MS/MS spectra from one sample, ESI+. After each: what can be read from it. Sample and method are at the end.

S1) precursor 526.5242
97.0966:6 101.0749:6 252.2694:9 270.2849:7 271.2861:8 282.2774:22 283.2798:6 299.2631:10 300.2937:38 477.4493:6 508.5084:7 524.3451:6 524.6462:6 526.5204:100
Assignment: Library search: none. Formula: undetermined. It comes off at 13.7 min.

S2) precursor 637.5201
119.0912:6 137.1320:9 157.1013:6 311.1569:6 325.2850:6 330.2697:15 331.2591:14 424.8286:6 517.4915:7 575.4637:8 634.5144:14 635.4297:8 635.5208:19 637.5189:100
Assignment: Ion formula probably C40H70NaO4+. This ion alone may not settle the call. It comes off at 13.7 min.

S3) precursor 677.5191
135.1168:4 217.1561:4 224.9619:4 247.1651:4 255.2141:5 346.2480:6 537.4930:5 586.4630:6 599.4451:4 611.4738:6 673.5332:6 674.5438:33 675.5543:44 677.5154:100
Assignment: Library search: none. Formula: undetermined. Small ions: 135.1168 C10H15+. It comes off at 13.8 min.

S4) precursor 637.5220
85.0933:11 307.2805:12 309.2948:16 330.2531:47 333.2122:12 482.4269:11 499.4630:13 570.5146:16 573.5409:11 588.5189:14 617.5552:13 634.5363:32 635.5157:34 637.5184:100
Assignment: Ion formula probably C40H70NaO4+. This ion alone may not settle the call. It comes off at 13.7 min.

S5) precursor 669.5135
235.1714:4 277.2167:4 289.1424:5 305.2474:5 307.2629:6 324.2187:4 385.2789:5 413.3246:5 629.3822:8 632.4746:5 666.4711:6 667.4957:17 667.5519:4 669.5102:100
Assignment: Ion formula probably C42H69O6+. A better scan would help confirm this. It comes off at 13.6 min.

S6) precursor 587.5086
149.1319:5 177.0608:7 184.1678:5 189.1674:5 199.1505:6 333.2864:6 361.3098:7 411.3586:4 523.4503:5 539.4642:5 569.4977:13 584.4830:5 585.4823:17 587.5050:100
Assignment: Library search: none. Formula: undetermined. Small ions: 149.1319 C11H17+. It comes off at 13.6 min.

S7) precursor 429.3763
141.9391:10 149.0963:8[C10H13O+] 151.0762:8 164.0856:12 165.0905:86[C10H13O2+] 179.1051:8 189.1721:10 205.1197:8 219.1367:12[C14H19O2+] 248.1763:7 283.2445:8 303.2353:8 427.3005:32 429.3706:100[C29H49O2+ precursor]
Assignment: Ion formula C29H49O2+; adduct and structure open. Likely class: Prenol lipids. A better scan would help confirm this. (p = 0.91). It comes off at 13.6 min.
Possible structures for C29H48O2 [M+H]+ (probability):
  C=C(C)CCCC(C)CCCC(C)CCCC1(C)CCc2c(C)c(O)c(C)c(C)c2O1: 0.30
  C=C(C)C(CCC(C)CCCC(C)C)CCC1(C)CCc2c(C)c(O)c(C)c(C)c2O1: 0.03
  other: 0.67

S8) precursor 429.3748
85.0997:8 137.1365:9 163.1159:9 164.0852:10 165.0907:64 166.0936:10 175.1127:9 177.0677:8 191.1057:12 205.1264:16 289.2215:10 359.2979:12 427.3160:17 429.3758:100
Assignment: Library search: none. Tentative formulas, best first: C29H49O2+ (21% of fragment height). It comes off at 13.6 min.

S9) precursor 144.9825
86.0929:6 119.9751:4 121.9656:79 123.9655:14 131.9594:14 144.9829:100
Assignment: Likely inorganic or metal-containing ion. (p = 0.80). It comes off at 13.5 min.

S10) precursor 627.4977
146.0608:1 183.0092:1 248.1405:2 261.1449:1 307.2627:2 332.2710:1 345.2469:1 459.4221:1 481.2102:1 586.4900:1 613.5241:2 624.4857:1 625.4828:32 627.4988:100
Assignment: Ion formula probably C40H67O5+. A better scan would help confirm this. It comes off at 13.4 min.

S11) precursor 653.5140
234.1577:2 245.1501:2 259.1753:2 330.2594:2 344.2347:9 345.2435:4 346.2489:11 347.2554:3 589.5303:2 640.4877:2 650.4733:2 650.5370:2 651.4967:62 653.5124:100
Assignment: Ion formula probably C40H70NaO5+. This ion alone may not settle the call. It comes off at 13.5 min.

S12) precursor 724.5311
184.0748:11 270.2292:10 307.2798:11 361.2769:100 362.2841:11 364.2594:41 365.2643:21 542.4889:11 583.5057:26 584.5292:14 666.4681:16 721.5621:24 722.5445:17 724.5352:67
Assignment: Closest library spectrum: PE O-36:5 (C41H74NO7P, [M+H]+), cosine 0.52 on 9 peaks; too weak to name it. Formula: undetermined. It comes off at 13.7 min.

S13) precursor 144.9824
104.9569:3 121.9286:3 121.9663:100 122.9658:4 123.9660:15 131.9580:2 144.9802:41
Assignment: Likely inorganic or metal-containing ion. (p = 0.80). It comes off at 13.5 min.

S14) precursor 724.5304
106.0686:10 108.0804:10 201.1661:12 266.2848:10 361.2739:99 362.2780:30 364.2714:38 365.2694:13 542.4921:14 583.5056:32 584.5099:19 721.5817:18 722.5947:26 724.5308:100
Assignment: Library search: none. Formula: undetermined. Small ions: 108.0804 C7H10N+. It comes off at 13.8 min.

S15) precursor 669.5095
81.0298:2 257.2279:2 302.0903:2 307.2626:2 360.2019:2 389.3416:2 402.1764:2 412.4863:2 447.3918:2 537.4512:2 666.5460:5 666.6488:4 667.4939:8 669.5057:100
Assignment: Ion formula probably C42H69O6+. A better scan would help confirm this. It comes off at 13.4 min.

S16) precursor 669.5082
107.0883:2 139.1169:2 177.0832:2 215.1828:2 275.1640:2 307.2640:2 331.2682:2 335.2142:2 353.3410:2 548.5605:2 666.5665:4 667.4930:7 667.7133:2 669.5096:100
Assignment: Ion formula probably C42H69O6+. A better scan would help confirm this. It comes off at 13.5 min.

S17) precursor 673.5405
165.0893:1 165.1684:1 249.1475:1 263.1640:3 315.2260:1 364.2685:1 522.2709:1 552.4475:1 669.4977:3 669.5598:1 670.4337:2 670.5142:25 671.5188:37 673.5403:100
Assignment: Ion formula probably C42H73O6+. A better scan would help confirm this. It comes off at 13.5 min.

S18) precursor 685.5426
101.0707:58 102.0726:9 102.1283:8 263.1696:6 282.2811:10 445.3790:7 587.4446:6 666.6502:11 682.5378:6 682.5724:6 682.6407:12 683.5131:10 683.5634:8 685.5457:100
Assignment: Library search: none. Formula: undetermined. Small ions: 102.1283 C6H16N+, 101.0707 C4H9N2O+. It comes off at 13.8 min.

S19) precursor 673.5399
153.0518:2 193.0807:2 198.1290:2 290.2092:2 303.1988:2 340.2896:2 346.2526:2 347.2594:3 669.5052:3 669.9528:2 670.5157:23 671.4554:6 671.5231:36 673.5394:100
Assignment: Ion formula probably C42H73O6+. A better scan would help confirm this. It comes off at 13.6 min.

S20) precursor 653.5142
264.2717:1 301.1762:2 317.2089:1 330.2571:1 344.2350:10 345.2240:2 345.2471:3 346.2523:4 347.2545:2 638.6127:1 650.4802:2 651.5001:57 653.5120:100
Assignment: Ion formula probably C40H70NaO5+. This ion alone may not settle the call. It comes off at 13.6 min.

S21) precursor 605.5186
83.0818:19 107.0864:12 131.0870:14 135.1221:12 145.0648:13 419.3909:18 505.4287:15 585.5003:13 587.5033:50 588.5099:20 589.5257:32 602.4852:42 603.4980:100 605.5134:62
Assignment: Ion formula probably C38H69O5+. A better scan would help confirm this. It comes off at 13.4 min.

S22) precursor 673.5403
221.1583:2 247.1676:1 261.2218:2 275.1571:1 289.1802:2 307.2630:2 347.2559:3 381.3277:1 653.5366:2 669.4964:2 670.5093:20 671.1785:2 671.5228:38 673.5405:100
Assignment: Ion formula probably C42H73O6+. A better scan would help confirm this. It comes off at 13.6 min.

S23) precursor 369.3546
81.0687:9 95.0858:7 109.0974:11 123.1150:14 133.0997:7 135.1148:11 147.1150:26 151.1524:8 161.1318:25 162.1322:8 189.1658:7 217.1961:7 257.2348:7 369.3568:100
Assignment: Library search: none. Formula: undetermined. Small ions: 161.1318 C12H17+, 95.0858 C7H11+. It comes off at 13.4 min.

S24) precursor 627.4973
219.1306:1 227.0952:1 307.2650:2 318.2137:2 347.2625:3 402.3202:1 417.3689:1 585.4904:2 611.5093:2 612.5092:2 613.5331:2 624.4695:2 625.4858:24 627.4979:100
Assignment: Ion formula probably C40H67O5+. A better scan would help confirm this. It comes off at 13.4 min.

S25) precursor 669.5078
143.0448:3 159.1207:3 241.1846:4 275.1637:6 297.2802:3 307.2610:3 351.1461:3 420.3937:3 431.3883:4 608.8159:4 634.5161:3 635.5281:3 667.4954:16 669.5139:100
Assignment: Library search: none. Formula: undetermined. Small ions: 143.0448 C5H7N2O3+. It comes off at 13.4 min.

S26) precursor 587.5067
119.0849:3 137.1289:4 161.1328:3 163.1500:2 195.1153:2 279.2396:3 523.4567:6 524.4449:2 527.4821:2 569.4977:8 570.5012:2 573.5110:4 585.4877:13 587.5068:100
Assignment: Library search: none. Formula: undetermined. Losses from the precursor: C2H4O2 to 527.4821. Small ions: 161.1328 C12H17+, 119.0849 C9H11+. It comes off at 13.6 min.

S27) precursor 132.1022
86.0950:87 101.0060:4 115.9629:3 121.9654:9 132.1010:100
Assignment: Ion formula C6H14NO2+; adduct and structure open. It comes off at 13.5 min.

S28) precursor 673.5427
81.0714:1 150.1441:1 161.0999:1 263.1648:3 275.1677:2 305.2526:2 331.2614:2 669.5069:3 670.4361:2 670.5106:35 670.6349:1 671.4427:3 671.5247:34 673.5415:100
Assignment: Ion formula probably C42H73O6+. It comes off at 13.5 min.

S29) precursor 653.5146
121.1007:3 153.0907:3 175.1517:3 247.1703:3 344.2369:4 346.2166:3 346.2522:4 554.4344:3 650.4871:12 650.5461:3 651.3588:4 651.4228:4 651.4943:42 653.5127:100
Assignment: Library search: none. Tentative formulas, best first: C34H73N2O7S+ (66% of fragment height). Small ions: 121.1007 C9H13+. It comes off at 13.4 min.

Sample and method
Species: Mus musculus
Mass spectrometer: maXis
Preparation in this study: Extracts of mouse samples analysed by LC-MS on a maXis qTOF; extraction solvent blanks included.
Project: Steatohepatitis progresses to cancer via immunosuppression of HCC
